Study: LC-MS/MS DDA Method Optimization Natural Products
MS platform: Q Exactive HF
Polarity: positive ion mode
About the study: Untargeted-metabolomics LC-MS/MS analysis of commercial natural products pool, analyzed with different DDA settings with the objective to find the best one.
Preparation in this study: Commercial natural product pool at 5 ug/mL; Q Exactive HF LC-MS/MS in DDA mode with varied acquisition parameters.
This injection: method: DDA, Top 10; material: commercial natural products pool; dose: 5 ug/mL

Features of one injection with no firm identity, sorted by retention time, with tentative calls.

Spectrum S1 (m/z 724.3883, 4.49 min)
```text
724.388; I=100 [C35H59NNaO13+ precursor]
580.311; I=41
562.299; I=10 [C28H45NNaO9+]
535.251; I=5 [C26H40NaO10+]
407.203; I=11
389.193; I=9 [C20H30NaO6+]
308.126; I=4
274.253; I=4 [C19H32N+]
222.951; I=6
134.144; I=4
```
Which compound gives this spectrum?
[M+Na]+ of C35H59NO13; best candidate, uncertain: Turimycin, COC1C(O)CC(=O)OC(C)CC=CC=CC(O)C(C)CC(CC=O)C1OC1OC(C)C(OC2CC(C)(O)C(O)C(C)O2)C(N(C)C)C1O.
Chance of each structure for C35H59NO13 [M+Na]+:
  0.65 Turimycin, COC1C(O)CC(=O)OC(C)CC=CC=CC(O)C(C)CC(CC=O)C1OC1OC(C)C(OC2CC(C)(O)C(O)C(C)O2)C(N(C)C)C1O
  0.03 COC1C(O)CC(=O)OC(C)CC=CC=CC(O)C(C)CC(C(C)=O)C1OC1OC(C)C(OC2CC(C)(O)C(O)C(C)O2)C(N(C)C)C1O
  0.32 something else

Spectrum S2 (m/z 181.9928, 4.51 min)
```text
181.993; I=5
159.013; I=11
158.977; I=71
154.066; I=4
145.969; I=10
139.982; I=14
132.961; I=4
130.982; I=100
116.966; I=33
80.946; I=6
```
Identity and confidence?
Likely inorganic or metal-containing ion.

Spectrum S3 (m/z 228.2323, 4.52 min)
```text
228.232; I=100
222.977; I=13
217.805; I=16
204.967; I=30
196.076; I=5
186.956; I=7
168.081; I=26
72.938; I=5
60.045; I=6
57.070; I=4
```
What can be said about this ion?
Tentative composition C14H30NO+.

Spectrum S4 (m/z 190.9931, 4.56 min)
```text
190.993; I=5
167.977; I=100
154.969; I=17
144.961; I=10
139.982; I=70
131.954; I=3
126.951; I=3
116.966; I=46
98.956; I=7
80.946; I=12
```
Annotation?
Likely inorganic or metal-containing ion.

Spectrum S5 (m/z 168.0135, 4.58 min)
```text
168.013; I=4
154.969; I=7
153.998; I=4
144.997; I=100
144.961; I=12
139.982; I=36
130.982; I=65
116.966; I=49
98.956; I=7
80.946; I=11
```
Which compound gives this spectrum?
Likely inorganic or metal-containing ion.

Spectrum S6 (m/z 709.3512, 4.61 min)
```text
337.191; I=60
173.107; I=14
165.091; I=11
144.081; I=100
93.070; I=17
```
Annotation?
By mass alone: 173.107 C11H13N2+, 144.081 C10H10N+, 93.070 C7H9+.

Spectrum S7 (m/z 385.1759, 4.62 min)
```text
385.176; I=26 [C21H25N2O5+ precursor]
325.155; I=40 [C19H21N2O3+ (loss of C2H4O2)]
144.081; I=100 [C10H10N+]
77.072; I=3
```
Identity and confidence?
C21H25N2O5+; most likely C21H24N2O5 as [M+H]+. No structure assigned.
Chance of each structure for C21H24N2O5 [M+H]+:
  0.06 CC(=O)OC(CO)C1CC2c3[nH]c4ccccc4c3CCN2CC1=CC(=O)O (in silico)
  0.04 CC(=O)OCC(OC(C)=O)C1CC(=O)N2CCc3c([nH]c4ccccc34)C2C1
  0.90 something else

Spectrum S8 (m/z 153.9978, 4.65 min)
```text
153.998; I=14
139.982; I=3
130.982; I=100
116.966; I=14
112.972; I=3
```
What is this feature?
Likely inorganic or metal-containing ion.

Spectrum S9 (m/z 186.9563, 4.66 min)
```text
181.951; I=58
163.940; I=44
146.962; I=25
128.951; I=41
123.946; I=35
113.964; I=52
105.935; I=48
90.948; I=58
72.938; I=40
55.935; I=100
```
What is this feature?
Likely inorganic or metal-containing ion.

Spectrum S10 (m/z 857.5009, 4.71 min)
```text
188.092; I=19 [C8H14NO4+]
142.123; I=100 [C8H16NO+]
129.055; I=9 [C6H9O3+]
127.076; I=17 [C7H11O2+]
111.044; I=12 [C6H7O2+]
109.065; I=3
98.097; I=11 [C6H12N+]
97.065; I=4
85.029; I=3
83.050; I=19 [C5H7O+]
```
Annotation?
Tentative composition C43H73N2O15+.

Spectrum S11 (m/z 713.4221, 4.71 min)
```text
188.091; I=45 [C8H14NO4+]
142.123; I=100 [C8H16NO+]
142.087; I=9 [C7H12NO2+]
129.055; I=37 [C6H9O3+]
111.044; I=47 [C6H7O2+]
100.076; I=7 [C5H10NO+]
98.097; I=11 [C6H12N+]
85.029; I=12 [C4H5O2+]
83.050; I=38 [C5H7O+]
60.045; I=9 [C2H6NO+]
```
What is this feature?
Tentative composition C36H61N2O12+.

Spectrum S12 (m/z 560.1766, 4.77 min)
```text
395.077; I=57 [C21H15O8+]
377.066; I=43
367.081; I=34 [C20H15O7+]
349.071; I=40 [C20H13O6+]
321.075; I=100 [C19H13O5+]
306.052; I=17 [C18H10O5+•]
130.086; I=54 [C6H12NO2+]
113.059; I=22 [C6H9O2+]
86.061; I=60 [C4H8NO+]
72.045; I=27 [C3H6NO+]
```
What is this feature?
[M+H]+ of C27H29NO12; a weak lead is COc1cccc2c1C(=O)c1c(O)c3c(c(O)c1C2=O)CC(O)(C(=O)C(O)O)CC3OC1CC(N)C(O)C(C)O1 or something close to it.
Chance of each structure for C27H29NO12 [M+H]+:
  0.23 COc1cccc2c1C(=O)c1c(O)c3c(c(O)c1C2=O)CC(O)(C(=O)C(O)O)CC3OC1CC(N)C(O)C(C)O1
  0.04 COc1cccc2c1C(=O)c1c(O)c3c(c(O)c1C2=O)CC(O)(C(=O)CO)CC3(O)OC1CC(N)C(O)C(C)O1
  0.73 something else

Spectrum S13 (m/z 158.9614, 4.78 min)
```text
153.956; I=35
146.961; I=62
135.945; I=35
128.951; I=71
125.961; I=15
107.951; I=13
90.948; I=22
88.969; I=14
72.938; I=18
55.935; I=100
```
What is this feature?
Likely inorganic or metal-containing ion.

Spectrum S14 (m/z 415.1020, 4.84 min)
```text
379.082; I=11 [C21H15O7+ (loss of 2 H2O)]
361.071; I=100 [C21H13O6+ (loss of 3 H2O)]
354.141; I=3
346.047; I=65
333.075; I=16 [C20H13O5+ (loss of CH6O4)]
321.075; I=93 [C19H13O5+ (loss of C2H6O4)]
306.054; I=18
135.044; I=4
132.151; I=3
```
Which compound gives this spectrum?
Likely Adriamycinone, COc1cccc2c1C(=O)c1c(O)c3c(c(O)c1C2=O)CC(O)(C(=O)CO)CC3O (C21H18O9, [M+H]+).
Chance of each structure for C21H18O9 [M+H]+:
  0.79 Adriamycinone, COc1cccc2c1C(=O)c1c(O)c3c(c(O)c1C2=O)CC(O)(C(=O)CO)CC3O
  0.21 something else

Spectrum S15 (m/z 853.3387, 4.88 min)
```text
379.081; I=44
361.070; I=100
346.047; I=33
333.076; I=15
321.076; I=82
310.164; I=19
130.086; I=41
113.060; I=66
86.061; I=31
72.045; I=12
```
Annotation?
By mass alone: 130.086 C6H12NO2+, 113.060 C6H9O2+, 86.061 C4H8NO+.

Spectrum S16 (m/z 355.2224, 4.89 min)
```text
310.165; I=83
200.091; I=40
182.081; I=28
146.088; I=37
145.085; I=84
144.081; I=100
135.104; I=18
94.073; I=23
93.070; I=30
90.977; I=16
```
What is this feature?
Neutral losses: C2H7N to 310.165. By mass alone: 144.081 C10H10N+, 93.070 C7H9+.

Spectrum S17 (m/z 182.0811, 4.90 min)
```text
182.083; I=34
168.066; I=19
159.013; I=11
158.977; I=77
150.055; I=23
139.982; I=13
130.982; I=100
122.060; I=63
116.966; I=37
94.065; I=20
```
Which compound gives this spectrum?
The ion is C9H12NO3+. A better scan would help confirm this. Some main peaks are unassigned, so the spectrum may be mixed.

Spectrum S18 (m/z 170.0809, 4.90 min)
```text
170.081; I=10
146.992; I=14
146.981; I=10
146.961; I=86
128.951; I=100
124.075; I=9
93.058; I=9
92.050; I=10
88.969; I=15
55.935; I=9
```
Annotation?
The ion is C8H12NO3+. A better scan would help confirm this. Some main peaks are unassigned, so the spectrum may be mixed.

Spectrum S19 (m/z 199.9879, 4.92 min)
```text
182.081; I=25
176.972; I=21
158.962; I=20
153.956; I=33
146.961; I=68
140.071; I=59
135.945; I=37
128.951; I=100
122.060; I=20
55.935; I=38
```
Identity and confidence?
Likely inorganic or metal-containing ion.

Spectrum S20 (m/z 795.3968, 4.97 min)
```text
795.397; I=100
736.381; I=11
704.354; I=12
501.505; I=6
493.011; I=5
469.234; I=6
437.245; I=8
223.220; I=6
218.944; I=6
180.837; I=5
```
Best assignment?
Tentative composition C45H55N4O9+. A better scan would help confirm this.

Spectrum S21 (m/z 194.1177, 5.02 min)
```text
194.118; I=100 [C11H16NO2+ precursor]
184.121; I=5
170.998; I=7
170.974; I=13
141.970; I=15
135.044; I=89 [C8H7O2+ (loss of C3H9N)]
133.936; I=5
82.934; I=5
58.066; I=24 [C3H8N+]
```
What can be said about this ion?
C11H16NO2+; most likely C11H15NO2 as [M+H]+. No structure assigned. A better scan would help confirm this.

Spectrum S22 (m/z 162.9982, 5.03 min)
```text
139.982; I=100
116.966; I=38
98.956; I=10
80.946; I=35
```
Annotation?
Likely inorganic or metal-containing ion.

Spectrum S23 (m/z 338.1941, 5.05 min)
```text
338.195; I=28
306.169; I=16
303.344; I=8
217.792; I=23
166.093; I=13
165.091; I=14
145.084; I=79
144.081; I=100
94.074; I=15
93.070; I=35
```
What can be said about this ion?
The ion is C21H25N2O2+. Class: Ibogan-type alkaloids. What was isolated is the M+1 isotope of that ion.

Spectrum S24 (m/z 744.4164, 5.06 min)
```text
187.096; I=6 [C9H15O4+]
174.112; I=44 [C8H16NO3+]
156.102; I=5 [C8H14NO2+]
132.102; I=3
116.071; I=4 [C5H10NO2+]
109.065; I=100 [C7H9O+]
98.097; I=4 [C6H12N+]
88.076; I=7 [C4H10NO+]
83.050; I=23 [C5H7O+]
81.070; I=4
```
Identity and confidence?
[M+H]+ of C37H61NO14; best candidate, uncertain: Leucomycin A9, COC1C(O)CC(=O)OC(C)CC=CC=CC(O)C(C)CC(CC=O)C1OC1OC(C)C(OC2CC(C)(O)C(OC(C)=O)C(C)O2)C(N(C)C)C1O.
Chance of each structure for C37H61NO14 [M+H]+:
  0.69 Leucomycin A9, COC1C(O)CC(=O)OC(C)CC=CC=CC(O)C(C)CC(CC=O)C1OC1OC(C)C(OC2CC(C)(O)C(OC(C)=O)C(C)O2)C(N(C)C)C1O
  0.04 COC1C(OC(C)=O)CC(=O)OC(C)CC=CC=CC(O)C(C)CC(CC=O)C1OC1OC(C)C(OC2CC(C)(O)C(O)C(C)O2)C(N(C)C)C1O
  0.27 something else

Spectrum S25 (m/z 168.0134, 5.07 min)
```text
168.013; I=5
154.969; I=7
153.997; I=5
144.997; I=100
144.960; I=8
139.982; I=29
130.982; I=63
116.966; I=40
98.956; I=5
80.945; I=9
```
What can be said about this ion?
Likely inorganic or metal-containing ion.

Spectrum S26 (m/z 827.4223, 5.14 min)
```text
469.233; I=20 [C26H33N2O6+]
353.189; I=18 [C24H23N3+•]
295.180; I=23 [C19H23N2O+]
282.133; I=25 [C12H18N4O4+•]
222.113; I=28 [C12H16NO3+]
154.123; I=100 [C9H16NO+]
140.107; I=23 [C8H14NO+]
135.105; I=24 [C9H13N+•]
124.112; I=51 [C8H14N+]
107.073; I=18 [C7H9N+•]
```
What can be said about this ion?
C46H59N4O10+; most likely C46H58N4O10 as [M+H]+. No structure assigned.
Chance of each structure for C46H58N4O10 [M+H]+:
  0.10 CCC1(O)CC2CN(CCc3c([nH]c4ccccc34)C(C(=O)OC)(c3cc4c(cc3OC)N(C)C3C(O)(C(=O)OC)C(OC(C)=O)C5(CC)C=CC[N+]6([O-])CCC43C56)C2)C1
  0.07 CCC1(O)CC2CC(C(=O)OC)(c3cc4c(cc3OC)N(C)C3C(O)(C(=O)OC)C(OC(C)=O)C5(CC)C=CCN6CCC43C65)c3[nH]c4ccccc4c3CC[N+]([O-])(C2)C1
  0.07 CCC1(O)CC2CN(CCc3c([nH]c4ccccc34)C(C(=O)OC)(c3cc4c(cc3OC)N(C)C3C(O)(C(=O)OC)C(OC(=O)CO)C5(CC)C=CCN6CCC43C65)C2)C1
  0.76 something else

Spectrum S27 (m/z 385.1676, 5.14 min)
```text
349.189; I=18
242.094; I=6 [C12H17ClNO2+]
219.030; I=7
185.107; I=100 [C12H13N2+]
184.099; I=8
165.091; I=12 [C10H13O2+]
158.097; I=6 [C11H12N+]
156.081; I=81 [C11H10N+]
144.080; I=5 [C10H10N+]
93.070; I=29 [C7H9+]
```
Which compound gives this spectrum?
Tentative composition C22H26ClN2O2+.

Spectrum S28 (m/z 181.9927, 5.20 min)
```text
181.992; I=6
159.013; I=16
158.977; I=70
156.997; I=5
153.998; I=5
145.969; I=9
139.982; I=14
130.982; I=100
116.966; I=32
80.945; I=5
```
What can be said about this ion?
Likely inorganic or metal-containing ion.

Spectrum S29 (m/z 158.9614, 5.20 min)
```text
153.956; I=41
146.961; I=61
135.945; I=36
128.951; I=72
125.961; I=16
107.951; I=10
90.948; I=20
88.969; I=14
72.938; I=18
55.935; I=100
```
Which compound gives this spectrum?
Likely inorganic or metal-containing ion.

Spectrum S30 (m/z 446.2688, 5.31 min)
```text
429.266; I=63 [C29H35NO2+•]
428.259; I=4
347.224; I=3
280.170; I=63 [C19H22NO+]
279.162; I=3
160.112; I=3
134.097; I=9 [C9H12N+]
122.097; I=4
121.089; I=100 [C8H11N+•]
120.081; I=5 [C8H10N+]
```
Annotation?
[M+H]+ of C29H35NO3; a weak lead is CN(C)c1ccc(C2CC3(C)C(CCC3(O)C#CCO)C3CCC4=CC(=O)CCC4=C23)cc1 or something close to it.
Chance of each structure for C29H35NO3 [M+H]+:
  0.16 CN(C)c1ccc(C2CC3(C)C(CCC3(O)C#CCO)C3CCC4=CC(=O)CCC4=C23)cc1
  0.13 CC#CC1(O)CCC2C3CCC4=CC(=O)CCC4=C3C(c3ccc([N+](C)(C)[O-])cc3)CC21C
  0.05 CC#CC1(O)CCC2C3CCC4=CC(=O)CCC4=C3C(c3ccc(N(C)C)cc3)OCC21C
  0.03 CC#CC1(O)OCCC2C3CCC4=CC(=O)CCC4=C3C(c3ccc(N(C)C)cc3)CC21C
  0.03 CN(C)c1ccc(C2CC3(C)C(CCC34CCC(=O)O4)C3CCC4=CC(=O)CCC4=C23)cc1
  0.60 something else

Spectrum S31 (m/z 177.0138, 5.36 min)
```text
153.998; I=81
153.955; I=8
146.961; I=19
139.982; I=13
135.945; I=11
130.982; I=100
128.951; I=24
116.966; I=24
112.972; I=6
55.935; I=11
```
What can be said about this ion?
Likely inorganic or metal-containing ion.

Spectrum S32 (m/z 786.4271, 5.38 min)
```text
187.096; I=6 [C9H15O4+]
174.112; I=44 [C8H16NO3+]
156.102; I=5 [C8H14NO2+]
116.071; I=5 [C5H10NO2+]
114.092; I=3
109.065; I=100 [C7H9O+]
98.097; I=5 [C6H12N+]
88.076; I=9 [C4H10NO+]
83.050; I=24 [C5H7O+]
81.070; I=4
```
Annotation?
C39H64NO15+; most likely C39H63NO15 as [M+H]+. No structure assigned.
Chance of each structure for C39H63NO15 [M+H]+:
  0.30 Leucomycin A8, COC1C(OC(C)=O)CC(=O)OC(C)CC=CC=CC(O)C(C)CC(CC=O)C1OC1OC(C)C(OC2CC(C)(O)C(OC(C)=O)C(C)O2)C(N(C)C)C1O
  0.06 COC1C(O)CC(=O)OC(C)CC=CC=CC(OC(C)=O)C(C)CC(CC=O)C1OC1OC(C)C(OC2CC(C)(O)C(OC(C)=O)C(C)O2)C(N(C)C)C1O
  0.64 something else

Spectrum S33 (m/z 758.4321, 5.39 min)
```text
201.112; I=7 [C10H17O4+]
174.112; I=42 [C8H16NO3+]
156.102; I=5 [C8H14NO2+]
116.071; I=4
109.065; I=100 [C7H9O+]
98.097; I=4
88.076; I=8 [C4H10NO+]
83.050; I=25 [C5H7O+]
81.070; I=3
57.034; I=4 [C3H5O+]
```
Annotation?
[M+H]+ of C38H63NO14; best candidate, uncertain: Leucomycin A7, CCC(=O)OC1C(C)OC(OC2C(C)OC(OC3C(CC=O)CC(C)C(O)C=CC=CCC(C)OC(=O)CC(O)C3OC)C(O)C2N(C)C)CC1(C)O.
Chance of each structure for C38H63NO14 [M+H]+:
  0.69 Leucomycin A7, CCC(=O)OC1C(C)OC(OC2C(C)OC(OC3C(CC=O)CC(C)C(O)C=CC=CCC(C)OC(=O)CC(O)C3OC)C(O)C2N(C)C)CC1(C)O
  0.31 something else

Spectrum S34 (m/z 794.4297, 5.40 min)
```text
794.430; I=34 [C39H65NNaO14+ precursor]
706.374; I=41
689.360; I=5
580.309; I=100 [C28H47NNaO10+]
562.297; I=8
407.204; I=9 [C20H32NaO7+]
389.192; I=8
303.316; I=10
62.914; I=4
57.973; I=4
```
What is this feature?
[M+Na]+ of C39H65NO14; a weak lead is Leucomycin A5, CCCC(=O)OC1C(C)OC(OC2C(C)OC(OC3C(CC=O)CC(C)C(O)C=CC=CCC(C)OC(=O)CC(O)C3OC)C(O)C2N(C)C)CC1(C)O or something close to it.
Chance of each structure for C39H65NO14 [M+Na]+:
  0.08 CCCC(=O)OC1(C)CC(OC2C(C)OC(OC3C(CC=O)CC(C)C(O)C=CC=CCC(C)OC(=O)CC(O)C3OC)C(O)C2N(C)C)OC(C)C1O
  0.07 Leucomycin A5, CCCC(=O)OC1C(C)OC(OC2C(C)OC(OC3C(CC=O)CC(C)C(O)C=CC=CCC(C)OC(=O)CC(O)C3OC)C(O)C2N(C)C)CC1(C)O
  0.85 something else
